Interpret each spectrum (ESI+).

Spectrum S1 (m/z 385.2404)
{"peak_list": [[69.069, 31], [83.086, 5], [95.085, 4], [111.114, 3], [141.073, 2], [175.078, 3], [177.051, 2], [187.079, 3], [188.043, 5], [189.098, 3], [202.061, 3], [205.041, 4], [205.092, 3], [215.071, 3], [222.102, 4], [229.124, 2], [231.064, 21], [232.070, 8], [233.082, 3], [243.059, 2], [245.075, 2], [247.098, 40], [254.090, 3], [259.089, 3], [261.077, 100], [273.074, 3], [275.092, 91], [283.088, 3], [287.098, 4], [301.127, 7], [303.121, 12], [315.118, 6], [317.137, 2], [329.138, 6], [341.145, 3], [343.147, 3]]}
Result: Low-mass fragments fit 83.086 C6H11+, 69.069 C5H9+. No formula scored well. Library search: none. RT 27.8 min.

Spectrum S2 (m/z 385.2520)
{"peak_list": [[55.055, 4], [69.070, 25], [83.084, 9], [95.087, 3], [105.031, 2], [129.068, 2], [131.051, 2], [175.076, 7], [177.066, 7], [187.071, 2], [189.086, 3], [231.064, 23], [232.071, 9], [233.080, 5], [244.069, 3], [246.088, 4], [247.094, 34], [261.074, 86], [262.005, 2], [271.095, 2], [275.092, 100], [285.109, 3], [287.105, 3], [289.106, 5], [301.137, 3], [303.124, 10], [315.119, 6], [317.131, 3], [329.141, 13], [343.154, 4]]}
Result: Low-mass fragments fit 83.084 C6H11+, 69.070 C5H9+. No formula scored well. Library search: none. RT 27.9 min.

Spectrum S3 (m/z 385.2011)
{"peak_list": [[55.056, 5], [69.070, 21, "C5H9+"], [83.083, 9], [105.068, 4, "C8H9+"], [144.056, 3], [159.079, 6, "C11H11O+"], [161.020, 4], [177.099, 4], [186.059, 4], [205.049, 5, "C11H9O4+ (loss of C12H20O)"], [225.090, 3], [231.065, 24, "C13H11O4+ (loss of C10H18O)"], [232.079, 14], [233.070, 12], [246.075, 4], [247.095, 37, "C14H15O4+ (loss of C9H14O)"], [247.179, 2], [250.132, 2], [255.092, 2], [259.096, 3], [260.997, 3], [261.072, 100, "C14H13O5+ (loss of C9H16)"], [269.075, 3], [272.067, 8], [272.102, 5], [273.085, 4], [274.117, 5], [275.090, 92, "C15H15O5+ (loss of C8H14)"], [289.129, 10], [301.097, 3], [303.131, 3], [329.141, 7]]}
Result: Best ion formula, uncertain: C23H29O5+. This scan alone may not settle the call. Estimated probability 0.81. RT 27.9 min.

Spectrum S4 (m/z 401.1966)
{"peak_list": [[55.053, 35, "C4H7+"], [69.070, 52, "C5H9+"], [109.100, 26, "C8H13+"], [205.047, 24, "C11H9O4+ (loss of C12H20O2)"], [231.063, 21, "C13H11O4+ (loss of C10H18O2)"], [242.060, 8], [245.074, 28], [247.063, 5], [249.076, 42, "C13H13O5+ (loss of C10H16O)"], [259.053, 10], [259.979, 10], [261.104, 20], [267.115, 8, "C21H15+ (loss of C2H14O6)"], [271.050, 12], [271.811, 11], [275.042, 12], [276.107, 20], [277.068, 56, "C14H13O6+ (loss of C9H16)"], [283.097, 19, "C17H15O4+ (loss of C6H14O2)"], [287.090, 71, "C16H15O5+ (loss of C7H14O)"], [290.103, 24], [291.085, 100, "C15H15O6+ (loss of C8H14)"], [298.080, 4], [299.090, 8, "C17H15O5+ (loss of C6H14O)"], [301.084, 9], [302.063, 6], [303.084, 13, "C16H15O6+ (loss of C7H14)"], [313.914, 5], [317.138, 48, "C18H21O5+ (loss of C5H8O)"], [318.108, 5], [327.131, 17], [327.172, 4], [332.136, 13], [333.749, 15], [340.118, 7], [341.120, 10]]}
Result: Best ion formula, uncertain: C23H29O6+. Estimated probability 0.84. RT 28.0 min.

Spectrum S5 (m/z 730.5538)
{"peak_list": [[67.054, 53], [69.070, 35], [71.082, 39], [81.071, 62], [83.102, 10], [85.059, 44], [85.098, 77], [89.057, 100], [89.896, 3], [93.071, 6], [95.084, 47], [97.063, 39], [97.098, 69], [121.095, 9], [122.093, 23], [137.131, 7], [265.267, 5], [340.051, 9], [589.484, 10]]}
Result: Low-mass fragments fit 89.057 C4H9O2+, 81.071 C6H9+, 69.070 C5H9+, 67.054 C5H7+. No formula scored well. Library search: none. RT 28.3 min.

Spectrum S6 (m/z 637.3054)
{"peak_list": [[57.068, 52, "C4H9+"], [58.082, 9], [83.050, 50, "C5H7O+"], [131.075, 8], [147.116, 86, "C11H15+"], [227.035, 38], [239.035, 7], [260.979, 17], [337.026, 100], [337.186, 11], [337.845, 5], [393.081, 98, "C15H23O8P2+"], [449.132, 4], [469.124, 28], [525.178, 90, "C25H35O8P2+ (loss of C8H16)"], [581.239, 52, "C29H43O8P2+ (loss of C4H8)"], [581.774, 4], [582.113, 5]]}
Result: Best ion formula, uncertain: C33H51O8P2+. Estimated probability 0.77. RT 28.5 min.

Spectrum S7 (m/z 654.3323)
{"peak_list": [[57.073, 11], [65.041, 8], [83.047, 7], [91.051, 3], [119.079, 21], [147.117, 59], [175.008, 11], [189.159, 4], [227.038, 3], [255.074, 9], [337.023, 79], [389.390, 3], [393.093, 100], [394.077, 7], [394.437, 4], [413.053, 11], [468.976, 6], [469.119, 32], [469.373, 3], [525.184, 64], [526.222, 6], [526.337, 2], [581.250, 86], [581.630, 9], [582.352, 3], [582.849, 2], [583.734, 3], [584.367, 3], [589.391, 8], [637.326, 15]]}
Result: Best ion formula, uncertain: C33H54NO8P2+. This scan alone may not settle the call. RT 28.5 min.

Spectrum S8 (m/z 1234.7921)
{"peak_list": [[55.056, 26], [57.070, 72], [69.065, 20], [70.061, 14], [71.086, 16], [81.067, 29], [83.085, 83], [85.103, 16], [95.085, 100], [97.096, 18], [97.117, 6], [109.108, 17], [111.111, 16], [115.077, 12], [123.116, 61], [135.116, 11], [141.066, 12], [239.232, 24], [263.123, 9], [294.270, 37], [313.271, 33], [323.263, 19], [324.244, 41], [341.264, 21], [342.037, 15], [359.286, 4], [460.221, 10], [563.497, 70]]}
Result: Low-mass fragments fit 95.085 C7H11+, 83.085 C6H11+, 71.086 C5H11+, 57.070 C4H9+. No formula scored well. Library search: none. RT 28.5 min.

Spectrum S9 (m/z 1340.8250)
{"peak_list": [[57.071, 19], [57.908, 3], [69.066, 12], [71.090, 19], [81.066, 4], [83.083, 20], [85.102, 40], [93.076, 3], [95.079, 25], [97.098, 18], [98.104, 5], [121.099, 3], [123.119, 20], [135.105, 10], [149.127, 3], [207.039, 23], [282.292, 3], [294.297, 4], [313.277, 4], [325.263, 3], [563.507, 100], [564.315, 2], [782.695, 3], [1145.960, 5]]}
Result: Low-mass fragments fit 85.102 C6H13+, 83.083 C6H11+, 57.071 C4H9+. No formula scored well. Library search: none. RT 28.5 min.

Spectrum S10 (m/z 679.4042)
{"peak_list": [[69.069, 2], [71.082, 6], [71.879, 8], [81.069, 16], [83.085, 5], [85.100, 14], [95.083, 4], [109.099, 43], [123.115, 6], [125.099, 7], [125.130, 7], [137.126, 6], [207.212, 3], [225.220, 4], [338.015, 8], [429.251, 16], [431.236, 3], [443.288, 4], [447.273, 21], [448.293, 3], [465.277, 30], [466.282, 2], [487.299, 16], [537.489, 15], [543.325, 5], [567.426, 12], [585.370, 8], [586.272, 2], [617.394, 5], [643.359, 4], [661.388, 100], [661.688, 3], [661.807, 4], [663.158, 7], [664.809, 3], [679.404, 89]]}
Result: Precursor loses H2O to 661.388. Low-mass fragments fit 125.130 C9H17+, 85.100 C6H13+, 83.085 C6H11+. Tentative formulas, best first: C37H59O11+ 0.14. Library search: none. RT 28.7 min.

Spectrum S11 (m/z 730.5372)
{"peak_list": [[55.056, 87], [67.055, 57, "C5H7+"], [69.067, 29], [81.069, 14, "C6H9+"], [83.087, 100, "C6H11+"], [95.084, 80, "C7H11+"], [111.116, 78, "C8H15+"], [121.099, 14, "C9H13+"], [131.043, 5], [137.125, 7], [265.255, 7], [294.278, 20, "C19H36NO+"], [382.038, 10], [538.490, 8, "C37H64NO+ (loss of C3H13O7P)"], [566.521, 24, "C39H68NO+ (loss of CH9O7P)"], [590.476, 13, "C36H64NO5+ (loss of C4H13O3P)"]]}
Result: C40H77NO8P+; most likely C40H76NO8P as [M+H]+. No structure assigned. Estimated probability 0.79. RT 29.0 min.
Structure candidates for C40H73O8P [M+NH4]+, most likely first: 0.12 CCCC=CCCCCCCCC(=O)OCC(COP(=O)(O)OCC)OC(=O)CCCCCCCCCCCC=CCC=CCCCCC; 0.08 CCCCCC=CCCCCCCCC(=O)OCC(COP(=O)(O)OC)OC(=O)CCCCCCCCCC=CCC=CCCCCCC; 0.80 none of these

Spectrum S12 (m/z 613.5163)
{"peak_list": [[67.054, 7, "C5H7+"], [70.065, 31, "C4H8N+"], [71.051, 5, "C4H7O+"], [87.088, 16], [97.074, 8, "C5H9N2+"], [113.062, 9], [115.086, 100, "C5H11N2O+"], [116.063, 37], [141.060, 13], [141.113, 3], [178.166, 9], [207.193, 4], [209.187, 13, "C14H25O+"], [278.252, 2], [305.257, 7, "C19H33N2O+"], [323.273, 9, "C24H35+"], [324.242, 9]]}
Result: Best ion formula, uncertain: C35H69N2O6+. Likely class: Carboxylic acids and derivatives. This scan alone may not settle the call. Estimated probability 0.89. RT 29.1 min.

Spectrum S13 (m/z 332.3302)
{"peak_list": [[58.063, 18, "C3H8N+"], [65.037, 21, "C5H5+"], [70.939, 8], [91.055, 52, "C7H7+"], [119.085, 15, "C9H11+"], [240.267, 41, "C16H34N+ (loss of C7H8)"], [241.798, 2], [329.351, 2], [332.329, 100, "C23H42N+ (precursor)"]]}
Result: Tentatively Benzyl-dimethyl-tetradecylammonium, CCCCCCCCCCCCCC[N+](C)(C)Cc1ccccc1 or a related isomer (C23H42N, [M]+). Likely class: Benzene and substituted derivatives. Estimated probability 0.67. RT 29.1 min.
Structure candidates for C23H42N [M]+, most likely first: 0.67 Benzyl-dimethyl-tetradecylammonium, CCCCCCCCCCCCCC[N+](C)(C)Cc1ccccc1; 0.33 none of these

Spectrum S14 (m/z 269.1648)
{"peak_list": [[71.081, 3], [79.053, 20, "C6H7+ (loss of C11H14N2O)"], [105.069, 100, "C8H9+ (loss of C9H12N2O)"], [105.979, 9], [122.095, 25, "C8H12N+ (loss of C9H9NO)"]]}
Result: Tentatively 1,3-Diphenethylurea, O=C(NCCc1ccccc1)NCCc1ccccc1 or a related isomer (C17H20N2O, [M+H]+). Likely class: Benzene and substituted derivatives. Estimated probability 0.56. RT 29.2 min.
Structure candidates for C17H20N2O [M+H]+, most likely first: 0.27 1,3-Diphenethylurea, O=C(NCCc1ccccc1)NCCc1ccccc1; 0.73 none of these

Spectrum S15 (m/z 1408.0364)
{"peak_list": [[69.070, 17, "C5H9+"], [71.085, 12, "C5H11+"], [95.080, 40], [109.103, 27], [121.099, 37, "C9H13+"], [123.116, 7, "C9H15+"], [135.113, 20, "C5H15N2O2+"], [239.233, 54, "C16H31O+"], [251.233, 18, "C17H31O+"], [313.272, 100], [316.913, 4], [325.276, 32], [382.287, 10], [519.228, 17], [563.506, 34], [565.769, 10]]}
Result: Best ion formula, uncertain: C76H149N2O16P2+. Likely class: Glycerophospholipids. This ion alone may not settle the call. Estimated probability 0.83. RT 29.2 min.

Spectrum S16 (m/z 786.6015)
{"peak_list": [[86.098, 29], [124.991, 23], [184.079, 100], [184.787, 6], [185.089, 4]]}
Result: Best ion formula, uncertain: C44H85NO8P+. Much of the strong signal is not assigned to this ion. RT 29.5 min.

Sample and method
Organism: Streptomyces sp.
Mass spectrometer: 6530A Q-TOF LC/MS
Study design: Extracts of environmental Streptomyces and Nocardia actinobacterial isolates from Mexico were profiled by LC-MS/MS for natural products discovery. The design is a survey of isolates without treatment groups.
Latitude and longitude as deposited: 18.06 N, 89.48 W
Strain: KL118A
Dataset: Mexican Actinobacterial Isolates
